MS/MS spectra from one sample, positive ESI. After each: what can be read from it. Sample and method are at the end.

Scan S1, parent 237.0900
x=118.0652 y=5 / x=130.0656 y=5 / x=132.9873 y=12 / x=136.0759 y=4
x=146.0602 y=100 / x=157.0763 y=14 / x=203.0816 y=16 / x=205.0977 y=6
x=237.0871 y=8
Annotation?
Likely formula C11H12N2O4 ([M+H]+, ion C11H13N2O4+). Estimated probability 0.77. Eluted at 0.5 min.
Possible structures for C11H12N2O4 [M+H]+ (probability): 0.10 Formylkynurenine, NC(CC(=O)c1ccccc1NC=O)C(=O)O; 0.90 other

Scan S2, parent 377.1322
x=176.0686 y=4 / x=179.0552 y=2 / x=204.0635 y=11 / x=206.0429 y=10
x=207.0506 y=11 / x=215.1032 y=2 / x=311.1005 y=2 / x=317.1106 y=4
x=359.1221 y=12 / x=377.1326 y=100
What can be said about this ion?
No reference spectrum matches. Candidate ion formulas, none certain: C16H22N2NaO7+, score 0.86. The first would be C16H22N2O7 as [M+Na]+. Precursor loses H2O to 359.1221, C2H4O2 to 317.1106. Eluted at 0.6 min.

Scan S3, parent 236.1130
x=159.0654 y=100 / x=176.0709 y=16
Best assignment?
Likely triacetin, CC(=O)OCC(COC(C)=O)OC(C)=O or a close isomer (C9H14O6, [M+NH4]+). Estimated probability 0.73. Eluted at 1.2 min.
Possible structures for C9H14O6 [M+NH4]+ (probability): 0.47 triacetin, CC(=O)OCC(COC(C)=O)OC(C)=O; 0.04 1,1-diacetyloxypropan-2-yl acetate, CC(=O)OC(C)C(OC(C)=O)OC(C)=O; 0.49 other

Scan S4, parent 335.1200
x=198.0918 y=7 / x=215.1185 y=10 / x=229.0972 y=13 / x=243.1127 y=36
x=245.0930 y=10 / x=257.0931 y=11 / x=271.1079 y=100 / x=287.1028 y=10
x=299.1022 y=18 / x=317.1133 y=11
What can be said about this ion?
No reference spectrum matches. Candidate ion formulas, none certain: C17H17F2N2O3+, score 0.09. Eluted at 1.5 min.

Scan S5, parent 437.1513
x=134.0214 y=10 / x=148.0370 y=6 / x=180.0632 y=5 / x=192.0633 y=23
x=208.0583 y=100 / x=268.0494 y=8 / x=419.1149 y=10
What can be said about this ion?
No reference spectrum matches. Candidate ion formulas, none certain: C22H26N2NaO4S+, score 0.10. Eluted at 1.7 min.

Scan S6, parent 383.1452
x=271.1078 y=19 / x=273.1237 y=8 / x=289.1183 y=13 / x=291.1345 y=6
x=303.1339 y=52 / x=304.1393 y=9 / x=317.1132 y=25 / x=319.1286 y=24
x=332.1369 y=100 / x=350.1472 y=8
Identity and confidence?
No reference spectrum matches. Candidate ion formulas, none certain: C17H23N2O8+, score 0.74. The first would be C17H22N2O8 as [M+H]+. Precursor loses CH2O2 + H2O to 319.1286. Eluted at 1.8 min.

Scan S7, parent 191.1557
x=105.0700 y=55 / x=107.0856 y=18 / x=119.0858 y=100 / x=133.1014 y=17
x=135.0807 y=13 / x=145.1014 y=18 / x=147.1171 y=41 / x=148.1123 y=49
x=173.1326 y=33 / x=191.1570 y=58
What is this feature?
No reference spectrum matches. No confident formula. Small ions: 148.1123 C10H14N+, 147.1171 C11H15+, 145.1014 C11H13+, 133.1014 C10H13+, 119.0858 C9H11+, 107.0856 C8H11+, 105.0700 C8H9+. Eluted at 1.8 min.

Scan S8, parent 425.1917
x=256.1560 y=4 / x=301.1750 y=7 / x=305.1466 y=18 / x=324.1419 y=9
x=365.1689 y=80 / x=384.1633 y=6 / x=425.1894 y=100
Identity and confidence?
Likely formula C18H30N2O8 ([M+Na]+, ion C18H30N2NaO8+). Class: Carboxylic acids and derivatives. Estimated probability 0.89. Eluted at 2.1 min.

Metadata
Source: Cucumis melo (melon)
Mass spectrometer: Q Exactive
Study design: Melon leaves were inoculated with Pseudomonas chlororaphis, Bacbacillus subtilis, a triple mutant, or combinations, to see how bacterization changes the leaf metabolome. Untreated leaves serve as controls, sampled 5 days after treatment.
Time: 5 days
Treatment: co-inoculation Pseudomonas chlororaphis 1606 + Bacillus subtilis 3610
Material: leaves
Dataset: bacterized leaves
